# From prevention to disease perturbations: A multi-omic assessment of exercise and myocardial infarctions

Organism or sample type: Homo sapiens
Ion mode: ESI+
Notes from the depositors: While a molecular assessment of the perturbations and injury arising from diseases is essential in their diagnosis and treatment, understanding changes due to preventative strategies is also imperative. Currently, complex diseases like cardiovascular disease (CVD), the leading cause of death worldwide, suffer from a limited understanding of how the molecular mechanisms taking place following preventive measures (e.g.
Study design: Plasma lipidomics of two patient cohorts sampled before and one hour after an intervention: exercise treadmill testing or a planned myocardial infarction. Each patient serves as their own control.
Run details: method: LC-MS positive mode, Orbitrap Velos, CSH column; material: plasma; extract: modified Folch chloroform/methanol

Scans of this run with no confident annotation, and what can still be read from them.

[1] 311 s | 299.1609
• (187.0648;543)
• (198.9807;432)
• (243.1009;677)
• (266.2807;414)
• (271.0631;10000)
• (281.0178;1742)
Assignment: Composition C17H24NaO3+; not identified further. This ion alone may not settle the call. Much of the strong signal is not assigned to this ion.

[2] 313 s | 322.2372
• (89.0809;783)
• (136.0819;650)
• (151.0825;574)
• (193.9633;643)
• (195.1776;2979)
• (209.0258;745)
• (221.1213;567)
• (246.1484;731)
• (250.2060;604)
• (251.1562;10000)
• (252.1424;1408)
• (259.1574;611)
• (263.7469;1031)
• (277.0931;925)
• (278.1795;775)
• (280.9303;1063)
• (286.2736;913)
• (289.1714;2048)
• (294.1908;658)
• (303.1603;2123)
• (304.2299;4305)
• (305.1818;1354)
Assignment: Tentative composition C19H32NO3+. Much of the strong signal is not assigned to this ion.

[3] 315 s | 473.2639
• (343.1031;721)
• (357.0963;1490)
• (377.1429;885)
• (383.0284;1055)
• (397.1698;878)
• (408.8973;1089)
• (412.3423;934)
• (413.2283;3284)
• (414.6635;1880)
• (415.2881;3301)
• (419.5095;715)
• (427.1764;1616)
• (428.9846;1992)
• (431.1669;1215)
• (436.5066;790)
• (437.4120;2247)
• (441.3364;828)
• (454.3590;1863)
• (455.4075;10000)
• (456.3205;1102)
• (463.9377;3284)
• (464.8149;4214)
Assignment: Tentative composition C26H37N2O6+. A better scan would help confirm this. Much of the strong signal is not assigned to this ion.

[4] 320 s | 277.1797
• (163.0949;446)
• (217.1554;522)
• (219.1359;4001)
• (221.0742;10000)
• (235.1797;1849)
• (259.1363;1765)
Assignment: Composition C17H25O3+; not identified further. A better scan would help confirm this. Much of the strong signal is not assigned to this ion.

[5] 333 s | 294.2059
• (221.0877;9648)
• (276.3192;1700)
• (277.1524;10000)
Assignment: Tentative composition C17H28NO3+. A better scan would help confirm this. Much of the strong signal is not assigned to this ion.

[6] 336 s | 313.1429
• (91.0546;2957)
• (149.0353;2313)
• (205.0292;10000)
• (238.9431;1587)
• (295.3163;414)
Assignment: Composition C19H21O4+; not identified further. A better scan would help confirm this. Much of the strong signal is not assigned to this ion.

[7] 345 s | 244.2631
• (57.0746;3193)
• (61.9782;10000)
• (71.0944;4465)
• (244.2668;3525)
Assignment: Tentative composition C15H34NO+. Much of the strong signal is not assigned to this ion.

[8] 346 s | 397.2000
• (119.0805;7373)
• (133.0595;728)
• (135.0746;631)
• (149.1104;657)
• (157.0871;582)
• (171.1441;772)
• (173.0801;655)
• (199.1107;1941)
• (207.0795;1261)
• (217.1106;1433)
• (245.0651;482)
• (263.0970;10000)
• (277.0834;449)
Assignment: Composition C24H29O5+; not identified further. A better scan would help confirm this. Much of the strong signal is not assigned to this ion.
